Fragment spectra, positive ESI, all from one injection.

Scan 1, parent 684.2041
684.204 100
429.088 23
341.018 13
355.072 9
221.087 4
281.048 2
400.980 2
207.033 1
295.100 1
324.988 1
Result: Reads as siloxane background ion. (p = 0.95). RT 485 s.

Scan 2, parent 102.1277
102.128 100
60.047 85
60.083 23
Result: Ion formula probably C6H16N+. RT 461 s.

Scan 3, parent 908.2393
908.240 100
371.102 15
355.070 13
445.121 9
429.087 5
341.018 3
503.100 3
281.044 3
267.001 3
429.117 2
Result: Reads as siloxane background ion. (p = 0.95). RT 471 s.

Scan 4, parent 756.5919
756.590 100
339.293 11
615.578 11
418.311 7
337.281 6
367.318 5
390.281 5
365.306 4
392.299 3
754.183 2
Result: The ion is C43H83NO7P+. RT 471 s.

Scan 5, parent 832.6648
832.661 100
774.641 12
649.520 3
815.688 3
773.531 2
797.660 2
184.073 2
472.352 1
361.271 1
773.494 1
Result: A weak lead: HexCer 42:2;O2, C48H91NO8, [M+Na]+. This ion alone may not settle the call. (p = 0.51). RT 480 s.
Peak assignments: 832.661 precursor; 774.641 C48H86O7+•; 472.352 C28H49NaO4+•; 361.271 C21H38NaO3+

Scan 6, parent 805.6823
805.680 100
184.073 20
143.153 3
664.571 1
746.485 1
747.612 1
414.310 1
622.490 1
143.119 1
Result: Probably SM 40:0;O3, C45H93N2O7P, as [M+H]+. (p = 0.79). RT 457 s.
Peak assignments: 805.680 precursor; 184.073 C5H15NO4P+; 143.153 C8H19N2+

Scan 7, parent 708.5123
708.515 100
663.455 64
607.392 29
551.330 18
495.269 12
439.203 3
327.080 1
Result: Losses from the precursor: C2H7N to 663.455. Candidate ion formulas, none certain: C44H71NO4P+ 0.08. RT 462 s.

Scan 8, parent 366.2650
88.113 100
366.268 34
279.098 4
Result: Ion formula probably C21H36NO4+. A better scan would help confirm this. (p = 0.70). RT 459 s.
Peak assignments: 366.268 precursor; 88.113 C5H14N+

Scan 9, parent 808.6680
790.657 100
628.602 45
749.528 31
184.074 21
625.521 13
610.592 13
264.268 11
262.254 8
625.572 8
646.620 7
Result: A weak lead: HexCer 42:3;O2, C48H89NO8, [M+H]+. (p = 0.52). RT 455 s.
Peak assignments: 790.657 C48H88NO7+ (H2O lost); 628.602 C42H78NO2+; 610.592 C42H76NO+; 264.268 C18H34N+; 262.254 C18H32N+; 184.074 C9H12O4+•

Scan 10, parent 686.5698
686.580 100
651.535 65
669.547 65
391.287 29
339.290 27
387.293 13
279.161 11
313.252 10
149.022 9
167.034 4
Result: Ion formula probably C43H76NO5+. RT 465 s.
Peak assignments: 686.580 precursor; 669.547 C43H73O5+ (NH3 lost); 651.535 C43H71O4+ (H2O + NH3 lost); 391.287 C24H39O4+; 339.290 C21H39O3+; 313.252 C22H33O+; 279.161 C16H23O4+; 167.034 C8H7O4+

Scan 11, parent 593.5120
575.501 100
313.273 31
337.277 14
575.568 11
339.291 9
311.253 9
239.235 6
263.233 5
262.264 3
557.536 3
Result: C37H69O5+; most likely C37H68O5 as [M+H]+. No structure assigned. A better scan would help confirm this. (p = 0.74). RT 459 s.
Peak assignments: 575.501 C37H67O4+ (H2O lost); 339.291 C21H39O3+; 313.273 C19H37O3+

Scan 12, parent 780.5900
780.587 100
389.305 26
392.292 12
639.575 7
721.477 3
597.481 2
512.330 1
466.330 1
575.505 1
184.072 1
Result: A weak lead: PE O-40:5, C45H82NO7P, [M+H]+. (p = 0.52). RT 462 s.
Peak assignments: 780.587 precursor; 639.575 C43H75O3+; 392.292 C20H43NO4P+; 389.305 C25H41O3+

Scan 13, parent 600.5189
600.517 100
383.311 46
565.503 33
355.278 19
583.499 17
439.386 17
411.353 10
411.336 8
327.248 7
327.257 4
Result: The ion is C35H70NO6+. A better scan would help confirm this. RT 469 s.

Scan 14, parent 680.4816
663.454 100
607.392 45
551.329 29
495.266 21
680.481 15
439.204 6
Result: [M+NH4]+ of C42H63O4P; best candidate, uncertain: Tris(2,4-di-tert-butylphenyl)phosphate, CC(C)(C)c1ccc(OP(=O)(Oc2ccc(C(C)(C)C)cc2C(C)(C)C)Oc2ccc(C(C)(C)C)cc2C(C)(C)C)c(C(C)(C)C)c1. (p = 0.61). RT 456 s.
Peak assignments: 680.481 precursor; 663.454 C42H64O4P+ (NH3 lost); 607.392 C38H56O4P+ (C4H11N lost); 551.329 C34H48O4P+; 495.266 C30H40O4P+; 439.204 C26H32O4P+
Chance of each structure for C42H63O4P [M+NH4]+: Tris(2,4-di-tert-butylphenyl)phosphate, CC(C)(C)c1ccc(OP(=O)(Oc2ccc(C(C)(C)C)cc2C(C)(C)C)Oc2ccc(C(C)(C)C)cc2C(C)(C)C)c(C(C)(C)C)c1, p=61%; tris(3,5-ditert-butylphenyl) phosphate, CC(C)(C)c1cc(OP(=O)(Oc2cc(C(C)(C)C)cc(C(C)(C)C)c2)Oc2cc(C(C)(C)C)cc(C(C)(C)C)c2)cc(C(C)(C)C)c1, p=4%; not listed, p=35%

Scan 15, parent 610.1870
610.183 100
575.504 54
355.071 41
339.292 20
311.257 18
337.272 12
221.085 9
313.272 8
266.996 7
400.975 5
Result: Reads as siloxane background ion. (p = 0.95). RT 454 s.

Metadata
Run type: pooled QC
Dataset: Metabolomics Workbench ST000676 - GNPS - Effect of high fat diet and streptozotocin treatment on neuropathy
